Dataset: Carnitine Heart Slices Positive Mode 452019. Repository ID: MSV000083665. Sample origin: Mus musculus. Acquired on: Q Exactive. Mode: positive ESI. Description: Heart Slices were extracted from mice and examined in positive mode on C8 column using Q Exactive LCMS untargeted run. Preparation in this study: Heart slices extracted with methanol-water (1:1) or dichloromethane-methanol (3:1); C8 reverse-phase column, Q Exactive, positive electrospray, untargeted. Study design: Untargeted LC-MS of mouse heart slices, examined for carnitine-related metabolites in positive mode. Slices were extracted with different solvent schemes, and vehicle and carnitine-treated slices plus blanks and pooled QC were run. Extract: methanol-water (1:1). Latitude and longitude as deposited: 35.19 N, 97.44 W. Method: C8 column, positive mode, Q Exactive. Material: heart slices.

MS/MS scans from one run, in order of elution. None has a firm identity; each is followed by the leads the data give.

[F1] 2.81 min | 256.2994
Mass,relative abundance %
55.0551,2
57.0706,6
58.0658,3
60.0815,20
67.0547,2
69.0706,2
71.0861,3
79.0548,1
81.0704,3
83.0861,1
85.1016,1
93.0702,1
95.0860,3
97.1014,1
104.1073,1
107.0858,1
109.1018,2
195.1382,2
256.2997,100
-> Likely Trimethyltetradecylammonium, CCCCCCCCCCCCCC[N+](C)(C)C or a close isomer (C17H38N, [M]+). Likely class: Organonitrogen compounds.
Fragment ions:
  256.2997: C17H38N+ (precursor)
  97.1014: C7H13+
  85.1016: C6H13+
  83.0861: C6H11+
  71.0861: C5H11+
  69.0706: C5H9+
  60.0815: C3H10N+
  58.0658: C3H8N+
  57.0706: C4H9+
  55.0551: C4H7+
Possible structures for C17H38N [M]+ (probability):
  90% Trimethyltetradecylammonium, CCCCCCCCCCCCCC[N+](C)(C)C
  10% something else

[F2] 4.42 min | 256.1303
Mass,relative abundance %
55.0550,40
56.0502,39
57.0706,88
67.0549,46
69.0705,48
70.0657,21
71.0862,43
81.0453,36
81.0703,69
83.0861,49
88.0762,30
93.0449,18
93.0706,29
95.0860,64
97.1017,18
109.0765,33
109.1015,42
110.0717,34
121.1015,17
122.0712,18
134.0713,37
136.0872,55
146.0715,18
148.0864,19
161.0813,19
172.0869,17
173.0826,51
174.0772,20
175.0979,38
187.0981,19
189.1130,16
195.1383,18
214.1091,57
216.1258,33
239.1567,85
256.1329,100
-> Low-mass fragments fit 136.0872 C7H10N3+, 134.0713 C7H8N3+, 122.0712 C6H8N3+, 121.1015 C9H13+, 110.0717 C5H8N3+, 109.1015 C8H13+, 109.0765 C6H9N2+, 97.1017 C7H13+, 95.0860 C7H11+, 93.0706 C7H9+, 93.0449 C5H5N2+, 88.0762 C4H10NO+, 83.0861 C6H11+, 81.0703 C6H9+, 81.0453 C4H5N2+, 71.0862 C5H11+, 70.0657 C4H8N+, 69.0705 C5H9+, 67.0549 C5H7+, 57.0706 C4H9+, 56.0502 C3H6N+, 55.0550 C4H7+. Commonly read as 110.0717 (histidine immonium), 70.0657 (proline immonium), though other structures fit.

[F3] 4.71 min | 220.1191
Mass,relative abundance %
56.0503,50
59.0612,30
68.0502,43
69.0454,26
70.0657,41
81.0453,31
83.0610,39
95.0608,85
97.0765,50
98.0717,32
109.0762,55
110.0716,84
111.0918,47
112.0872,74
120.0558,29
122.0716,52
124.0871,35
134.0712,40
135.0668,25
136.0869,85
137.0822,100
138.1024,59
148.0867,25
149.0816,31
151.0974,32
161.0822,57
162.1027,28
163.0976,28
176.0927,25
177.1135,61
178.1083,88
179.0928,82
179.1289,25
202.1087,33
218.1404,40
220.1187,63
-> Best ion formula, uncertain: C10H14N5O+.
Fragment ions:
  220.1187: C10H14N5O+ (precursor)
  202.1087: C10H12N5+ loss of H2O
  179.0928: C8H11N4O+ loss of C2H3N
  178.1083: C8H12N5+ loss of C2H2O
  176.0927: C8H10N5+ loss of C2H4O
  163.0976: C8H11N4+ loss of C2H3NO
  162.1027: C9H12N3+ loss of CH2N2O
  161.0822: C8H9N4+ loss of C2H5NO
  151.0974: C7H11N4+ loss of C3H3NO
  149.0816: C7H9N4+ loss of C3H5NO
  148.0867: C8H10N3+ loss of C2H4N2O
  138.1024: C7H12N3+ loss of C3H2N2O
  137.0822: C6H9N4+ loss of C4H5NO
  136.0869: C7H10N3+ loss of C3H4N2O
  135.0668: C6H7N4+ loss of C4H7NO
  134.0712: C7H8N3+ loss of C3H6N2O
  124.0871: C6H10N3+ loss of C4H4N2O
  122.0716: C6H8N3+ loss of C4H6N2O
  120.0558: C6H6N3+
  112.0872: C5H10N3+
  111.0918: C6H11N2+
  110.0716: C5H8N3+
  109.0762: C6H9N2+
  98.0717: C4H8N3+
  97.0765: C5H9N2+
  95.0608: C5H7N2+
  83.0610: C4H7N2+
  81.0453: C4H5N2+
  70.0657: C4H8N+
  69.0454: C3H5N2+
  68.0502: C4H6N+
  59.0612: C2H7N2+
  56.0503: C3H6N+

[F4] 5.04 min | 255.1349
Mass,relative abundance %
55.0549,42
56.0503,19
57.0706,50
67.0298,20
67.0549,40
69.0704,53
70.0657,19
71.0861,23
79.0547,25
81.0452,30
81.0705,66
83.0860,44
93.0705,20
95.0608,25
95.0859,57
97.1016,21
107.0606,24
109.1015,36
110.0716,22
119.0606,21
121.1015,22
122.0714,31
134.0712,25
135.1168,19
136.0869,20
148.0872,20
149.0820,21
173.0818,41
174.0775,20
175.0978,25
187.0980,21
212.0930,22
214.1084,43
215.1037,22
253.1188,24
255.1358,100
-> Ranked ion formulas (unconfirmed): C13H15N6+, score 0.47. Low-mass fragments fit 148.0872 C8H10N3+, 135.1168 C10H15+, 134.0712 C7H8N3+, 122.0714 C6H8N3+, 121.1015 C9H13+, 119.0606 C7H7N2+, 110.0716 C5H8N3+, 109.1015 C8H13+, 107.0606 C6H7N2+, 97.1016 C7H13+, 95.0859 C7H11+, 95.0608 C5H7N2+, 93.0705 C7H9+, 83.0860 C6H11+, 81.0705 C6H9+, 81.0452 C4H5N2+, 79.0547 C6H7+, 71.0861 C5H11+, 70.0657 C4H8N+, 69.0704 C5H9+, 67.0549 C5H7+, 67.0298 C3H3N2+, 57.0706 C4H9+, 56.0503 C3H6N+, 55.0549 C4H7+. Commonly read as 110.0716 (histidine immonium), 70.0657 (proline immonium), though other structures fit.

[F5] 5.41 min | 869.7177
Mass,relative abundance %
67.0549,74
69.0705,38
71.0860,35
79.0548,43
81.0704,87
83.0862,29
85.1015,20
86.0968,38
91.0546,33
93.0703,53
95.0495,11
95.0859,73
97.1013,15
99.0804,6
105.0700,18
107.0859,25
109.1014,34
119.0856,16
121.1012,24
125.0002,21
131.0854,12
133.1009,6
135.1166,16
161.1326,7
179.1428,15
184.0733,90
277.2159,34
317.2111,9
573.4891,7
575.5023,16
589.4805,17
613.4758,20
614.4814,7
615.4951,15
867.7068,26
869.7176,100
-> Low-mass fragments fit 161.1326 C12H17+, 135.1166 C10H15+, 133.1009 C10H13+, 131.0854 C10H11+, 121.1012 C9H13+, 119.0856 C9H11+, 109.1014 C8H13+, 107.0859 C8H11+, 105.0700 C8H9+, 97.1013 C7H13+, 95.0859 C7H11+, 95.0495 C6H7O+, 93.0703 C7H9+, 91.0546 C7H7+, 86.0968 C5H12N+, 85.1015 C6H13+, 83.0862 C6H11+, 81.0704 C6H9+, 79.0548 C6H7+, 71.0860 C5H11+, 69.0705 C5H9+, 67.0549 C5H7+. Commonly read as 91.0546 (benzyl or tropylium), though other structures fit.

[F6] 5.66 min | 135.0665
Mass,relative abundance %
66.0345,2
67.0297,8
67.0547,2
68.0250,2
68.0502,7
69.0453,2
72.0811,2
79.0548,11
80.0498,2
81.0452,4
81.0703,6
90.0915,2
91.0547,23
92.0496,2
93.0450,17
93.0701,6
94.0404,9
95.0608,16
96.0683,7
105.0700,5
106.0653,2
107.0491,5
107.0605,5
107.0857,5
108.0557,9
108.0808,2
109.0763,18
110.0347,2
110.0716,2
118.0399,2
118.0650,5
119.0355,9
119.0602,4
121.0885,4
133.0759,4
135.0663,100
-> Best ion formula, uncertain: C6H7N4+.

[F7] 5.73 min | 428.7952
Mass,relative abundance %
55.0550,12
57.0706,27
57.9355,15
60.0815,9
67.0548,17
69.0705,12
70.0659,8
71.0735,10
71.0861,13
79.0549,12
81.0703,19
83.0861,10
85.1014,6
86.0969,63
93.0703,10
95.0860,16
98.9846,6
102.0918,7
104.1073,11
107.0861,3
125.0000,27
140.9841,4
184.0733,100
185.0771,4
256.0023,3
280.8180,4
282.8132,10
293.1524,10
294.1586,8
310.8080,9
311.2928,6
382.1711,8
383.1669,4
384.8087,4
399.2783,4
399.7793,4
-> Low-mass fragments fit 104.1073 C5H14NO+, 102.0918 C5H12NO+, 95.0860 C7H11+, 93.0703 C7H9+, 86.0969 C5H12N+, 85.1014 C6H13+, 83.0861 C6H11+, 81.0703 C6H9+, 79.0549 C6H7+, 71.0861 C5H11+, 70.0659 C4H8N+, 69.0705 C5H9+, 67.0548 C5H7+, 60.0815 C3H10N+, 57.0706 C4H9+, 55.0550 C4H7+.

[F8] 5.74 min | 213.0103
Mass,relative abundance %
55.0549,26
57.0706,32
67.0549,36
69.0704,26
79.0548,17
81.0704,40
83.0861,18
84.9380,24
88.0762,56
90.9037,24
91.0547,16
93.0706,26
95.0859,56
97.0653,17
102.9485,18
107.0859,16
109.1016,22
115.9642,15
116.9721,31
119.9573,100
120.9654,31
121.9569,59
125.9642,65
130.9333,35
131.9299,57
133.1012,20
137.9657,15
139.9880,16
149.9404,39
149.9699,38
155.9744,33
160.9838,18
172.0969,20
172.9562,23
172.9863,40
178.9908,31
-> No confident match or formula.
